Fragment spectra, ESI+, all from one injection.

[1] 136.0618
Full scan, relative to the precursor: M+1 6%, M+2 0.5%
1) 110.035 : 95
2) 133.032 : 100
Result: The ion is C5H6N5+. A better scan would help confirm this. Some main peaks are unassigned, so the spectrum may be mixed. Elutes at 6.0 min. CE 15.

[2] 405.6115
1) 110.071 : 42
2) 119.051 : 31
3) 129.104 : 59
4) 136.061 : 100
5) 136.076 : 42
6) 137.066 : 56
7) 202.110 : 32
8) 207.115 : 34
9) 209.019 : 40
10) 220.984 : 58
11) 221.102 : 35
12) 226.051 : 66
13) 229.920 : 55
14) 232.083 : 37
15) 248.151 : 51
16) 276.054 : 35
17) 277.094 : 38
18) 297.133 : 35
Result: By mass alone: 136.076 C8H10NO+, 110.071 C5H8N3+. Often a marker: 136.076 (tyrosine immonium), 110.071 (histidine immonium); isomers are possible. The spectrum may be mixed. Elutes at 6.0 min. CE 15.

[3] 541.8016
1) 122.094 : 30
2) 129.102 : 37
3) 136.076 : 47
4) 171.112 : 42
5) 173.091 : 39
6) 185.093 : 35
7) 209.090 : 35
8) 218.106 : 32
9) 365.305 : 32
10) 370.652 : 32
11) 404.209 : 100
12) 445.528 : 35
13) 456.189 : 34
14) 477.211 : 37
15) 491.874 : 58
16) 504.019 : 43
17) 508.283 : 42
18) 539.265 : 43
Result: By mass alone: 136.076 C8H10NO+. Often a marker: 136.076 (tyrosine immonium); isomers are possible. The spectrum may be mixed. Elutes at 6.1 min. CE 15.

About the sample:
MS platform: Waters SYNAPT G2-S
